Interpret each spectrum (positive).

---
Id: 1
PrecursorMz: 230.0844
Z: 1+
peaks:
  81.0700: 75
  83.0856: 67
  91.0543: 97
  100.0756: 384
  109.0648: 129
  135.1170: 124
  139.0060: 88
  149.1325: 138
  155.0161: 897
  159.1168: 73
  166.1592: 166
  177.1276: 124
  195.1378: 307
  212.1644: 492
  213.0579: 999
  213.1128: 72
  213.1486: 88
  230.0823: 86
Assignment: Likely formula C10H15NO3S ([M+H]+, ion C10H16NO3S+). Estimated probability 0.79. Retention 184 s.
Peaks:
m/z 81.0700 C6H9+ (loss of C4H7NO3S)
m/z 83.0856 C6H11+ (loss of C4H5NO3S)
m/z 91.0543 C7H7+ (loss of C3H9NO3S)
m/z 100.0756 C5H10NO+ (loss of C5H6O2S)
m/z 109.0648 C7H9O+ (loss of C3H7NO2S)
m/z 135.1170 C10H15+ (loss of HNO3S)
m/z 155.0161 C7H7O2S+ (loss of C3H9NO)
m/z 213.0579 C10H13O3S+ (loss of NH3)
m/z 230.0823 C10H16NO3S+ (precursor)

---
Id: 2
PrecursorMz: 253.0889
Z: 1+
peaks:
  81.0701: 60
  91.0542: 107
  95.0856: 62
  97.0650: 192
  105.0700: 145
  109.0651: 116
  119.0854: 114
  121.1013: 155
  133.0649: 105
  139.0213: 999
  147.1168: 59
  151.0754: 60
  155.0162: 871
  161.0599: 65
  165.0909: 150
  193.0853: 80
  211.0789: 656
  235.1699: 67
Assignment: Likely formula C13H16O3S ([M+H]+, ion C13H17O3S+). Class: Benzene and substituted derivatives. Estimated probability 0.81. Retention 190 s.
Peaks:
m/z 81.0701 C6H9+ (loss of C7H8O3S)
m/z 91.0542 C7H7+ (loss of C6H10O3S)
m/z 95.0856 C7H11+ (loss of C6H6O3S)
m/z 97.0650 C6H9O+ (loss of C7H8O2S)
m/z 105.0700 C8H9+ (loss of C5H8O3S)
m/z 109.0651 C7H9O+ (loss of C6H8O2S)
m/z 119.0854 C9H11+ (loss of C4H6O3S)
m/z 121.1013 C9H13+ (loss of C4H4O3S)
m/z 133.0649 C9H9O+ (loss of C4H8O2S)
m/z 139.0213 C7H7OS+ (loss of C6H10O2)
m/z 147.1168 C11H15+ (loss of C2H2O3S)
m/z 151.0754 C9H11O2+ (loss of C4H6OS)
m/z 155.0162 C7H7O2S+ (loss of C6H10O)
m/z 161.0599 C10H9O2+ (loss of C3H8OS)
m/z 165.0909 C10H13O2+ (loss of C3H4OS)
m/z 193.0853 C11H13O3+ (loss of C2H4S)
m/z 211.0789 C11H15O2S+ (loss of C2H2O)

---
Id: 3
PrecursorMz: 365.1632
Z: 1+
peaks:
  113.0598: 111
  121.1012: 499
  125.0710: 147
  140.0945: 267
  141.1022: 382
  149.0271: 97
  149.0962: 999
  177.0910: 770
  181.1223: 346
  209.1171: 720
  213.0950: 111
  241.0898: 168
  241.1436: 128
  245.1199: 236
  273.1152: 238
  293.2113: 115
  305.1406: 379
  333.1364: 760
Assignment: Mass differences fit CH4O to 333.1364. Fragments with one fitting formula: 149.0962 C10H13O+, 141.1022 C7H13N2O+, 125.0710 C6H9N2O+, 121.1012 C9H13+, 113.0598 C6H9O2+. No formula scored well. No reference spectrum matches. Retention 183 s.

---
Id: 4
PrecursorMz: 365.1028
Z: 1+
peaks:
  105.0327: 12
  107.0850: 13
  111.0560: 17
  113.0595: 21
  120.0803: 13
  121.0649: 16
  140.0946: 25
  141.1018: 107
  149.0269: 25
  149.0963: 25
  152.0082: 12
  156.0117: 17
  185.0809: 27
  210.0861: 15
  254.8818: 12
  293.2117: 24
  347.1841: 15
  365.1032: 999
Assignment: Fragments with one fitting formula: 149.0963 C10H13O+, 121.0649 C8H9O+, 120.0803 C8H10N+, 111.0560 C5H7N2O+, 107.0850 C8H11+. Candidate ion formulas, none certain: C14H17N6O4S+ (78% of fragment height). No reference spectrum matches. Retention 189 s.

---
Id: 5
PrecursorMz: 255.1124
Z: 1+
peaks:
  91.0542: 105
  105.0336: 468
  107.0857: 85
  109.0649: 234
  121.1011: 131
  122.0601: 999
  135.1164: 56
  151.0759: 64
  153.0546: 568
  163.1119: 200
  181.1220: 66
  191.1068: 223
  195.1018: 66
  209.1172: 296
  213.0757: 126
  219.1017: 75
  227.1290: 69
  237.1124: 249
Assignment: Likely formula C15H14N2O2 ([M+H]+, ion C15H15N2O2+). Estimated probability 0.70. Retention 184 s.
Peaks:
m/z 91.0542 C7H7+ (loss of C8H8N2O2)
m/z 105.0336 C7H5O+ (loss of C8H10N2O)
m/z 107.0857 C8H11+ (loss of C7H4N2O2)
m/z 109.0649 C7H9O+ (loss of C8H6N2O)
m/z 122.0601 C7H8NO+ (loss of C8H7NO)
m/z 151.0759 C9H11O2+ (loss of C6H4N2)
Possible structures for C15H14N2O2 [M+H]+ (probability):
N-(benzamidomethyl)benzamide, O=C(NCNC(=O)c1ccccc1)c1ccccc1 0.31
N-(benzylcarbamoyl)benzamide, O=C(NCc1ccccc1)NC(=O)c1ccccc1 0.04
not listed 0.65

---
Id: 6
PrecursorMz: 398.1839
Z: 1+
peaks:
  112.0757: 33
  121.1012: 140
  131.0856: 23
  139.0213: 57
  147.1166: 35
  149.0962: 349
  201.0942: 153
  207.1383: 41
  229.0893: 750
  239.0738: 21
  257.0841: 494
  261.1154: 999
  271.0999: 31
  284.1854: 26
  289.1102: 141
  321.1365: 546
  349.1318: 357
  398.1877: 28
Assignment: Fragments with one fitting formula: 149.0962 C10H13O+, 121.1012 C9H13+. No formula scored well. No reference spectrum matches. Retention 197 s.

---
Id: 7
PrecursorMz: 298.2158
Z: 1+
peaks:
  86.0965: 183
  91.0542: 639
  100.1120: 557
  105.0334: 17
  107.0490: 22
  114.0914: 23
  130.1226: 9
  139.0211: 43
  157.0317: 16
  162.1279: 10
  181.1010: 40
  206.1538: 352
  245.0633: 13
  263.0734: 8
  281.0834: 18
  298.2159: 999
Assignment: Tentatively benzyl-diethyl-(2-phenylmethoxyethyl)azanium, CC[N+](CC)(CCOCc1ccccc1)Cc1ccccc1 (C20H28NO, [M]+). Class: Benzene and substituted derivatives. Estimated probability 0.67. Retention 196 s.
Peaks:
m/z 86.0965 C5H12N+
m/z 91.0542 C7H7+
m/z 100.1120 C6H14N+ (loss of C14H14O)
m/z 181.1010 C14H13+ (loss of C6H15NO)
m/z 206.1538 C13H20NO+ (loss of C7H8)
m/z 298.2159 C20H28NO+ (precursor)
Possible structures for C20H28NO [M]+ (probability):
benzyl-diethyl-(2-phenylmethoxyethyl)azanium, CC[N+](CC)(CCOCc1ccccc1)Cc1ccccc1 0.67
not listed 0.33

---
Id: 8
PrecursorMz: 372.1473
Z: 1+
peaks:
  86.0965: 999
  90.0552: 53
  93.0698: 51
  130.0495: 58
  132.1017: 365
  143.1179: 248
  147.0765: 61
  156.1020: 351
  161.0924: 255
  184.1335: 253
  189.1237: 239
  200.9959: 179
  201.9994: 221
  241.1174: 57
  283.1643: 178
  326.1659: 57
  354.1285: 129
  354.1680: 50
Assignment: Fragments with one fitting formula: 161.0924 C6H13N2O3+, 156.1020 C8H14NO2+, 147.0765 C5H11N2O3+, 143.1179 C7H15N2O+, 132.1017 C6H14NO2+, 130.0495 C5H8NO3+, 93.0698 C7H9+, 90.0552 C3H8NO2+, 86.0965 C5H12N+. Commonly read as 86.0965 (leucine or isoleucine immonium), though other structures fit. No formula scored well. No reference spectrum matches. Retention 188 s.

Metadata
Organism or sample type: Homo sapiens
Acquired on: Q Exactive
Clinical group: no disease reported
Extract: methanol-water (1:1)
Method: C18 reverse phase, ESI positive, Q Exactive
Material: tooth powder
Study: phase2 1000 teeth
